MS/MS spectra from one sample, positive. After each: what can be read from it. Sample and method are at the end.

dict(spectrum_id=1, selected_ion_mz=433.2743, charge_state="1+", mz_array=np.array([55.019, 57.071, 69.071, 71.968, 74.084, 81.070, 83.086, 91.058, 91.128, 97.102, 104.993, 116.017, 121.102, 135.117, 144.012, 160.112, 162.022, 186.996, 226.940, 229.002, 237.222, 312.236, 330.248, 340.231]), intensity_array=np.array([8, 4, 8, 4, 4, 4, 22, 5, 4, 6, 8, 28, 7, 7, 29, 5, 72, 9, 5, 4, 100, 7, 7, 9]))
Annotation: Best ion formula, uncertain: C21H41N2O5S+. Estimated probability 0.69. Observed at 948 s.
Peak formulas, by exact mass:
  330.248 = C18H36NO2S+ loss of C3H5NO3
  312.236 = C18H34NOS+ loss of C3H7NO4
  237.222 = C16H29O+ loss of C5H12N2O4S
  162.022 = C5H8NO3S+
  160.112 = C11H14N+
  144.012 = C5H6NO2S+
  135.117 = C10H15+
  121.102 = C9H13+
  116.017 = C4H6NOS+
  97.102 = C7H13+
  91.058 = C4H11S+
  83.086 = C6H11+
  81.070 = C6H9+
  69.071 = C5H9+
  57.071 = C4H9+
  55.019 = C3H3O+
Ranked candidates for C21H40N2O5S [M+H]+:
  CCCCCCCCCCCCCC(O)CC(=O)NC(CS)C(=O)NCC(=O)O (in silico) 0.18
  not listed 0.82

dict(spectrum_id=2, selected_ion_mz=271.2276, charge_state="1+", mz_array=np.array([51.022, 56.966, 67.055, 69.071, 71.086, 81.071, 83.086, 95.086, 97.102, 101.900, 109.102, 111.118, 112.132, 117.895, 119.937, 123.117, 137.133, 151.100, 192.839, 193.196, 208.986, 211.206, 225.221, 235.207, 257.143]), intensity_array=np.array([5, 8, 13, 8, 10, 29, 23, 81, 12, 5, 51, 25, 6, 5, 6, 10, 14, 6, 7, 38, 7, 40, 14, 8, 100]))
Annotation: C16H31O3+; most likely C16H30O3 as [M+H]+. No structure assigned. Estimated probability 0.74. Observed at 954 s.
Peak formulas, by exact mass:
  235.207 = C16H27O+ loss of 2 H2O
  225.221 = C15H29O+ loss of CH2O2
  211.206 = C14H27O+ loss of C2H4O2
  193.196 = C14H25+ loss of C2H6O3
  137.133 = C10H17+ loss of C6H14O3
  123.117 = C9H15+ loss of C7H16O3
  111.118 = C8H15+ loss of C8H16O3
  109.102 = C8H13+ loss of C8H18O3
  97.102 = C7H13+ loss of C9H18O3
  95.086 = C7H11+ loss of C9H20O3
  83.086 = C6H11+ loss of C10H20O3
  81.071 = C6H9+ loss of C10H22O3
  71.086 = C5H11+
  69.071 = C5H9+
  67.055 = C5H7+
  51.022 = C4H3+

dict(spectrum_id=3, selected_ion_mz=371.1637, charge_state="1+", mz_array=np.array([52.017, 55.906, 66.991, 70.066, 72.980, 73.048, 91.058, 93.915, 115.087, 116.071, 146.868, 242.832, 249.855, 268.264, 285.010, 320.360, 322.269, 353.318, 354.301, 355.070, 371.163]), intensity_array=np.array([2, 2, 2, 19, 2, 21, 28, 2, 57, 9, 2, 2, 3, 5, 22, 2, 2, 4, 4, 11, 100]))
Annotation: Likely metal adduct ion. Estimated probability 0.96. Observed at 957 s.

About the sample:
Organism: Pseudomonas vranovensis
Acquired on: Q Exactive
Preparation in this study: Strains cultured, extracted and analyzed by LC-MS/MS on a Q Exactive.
Strain: T-26
Dataset: Tiny Earth JGI strains Batch 1
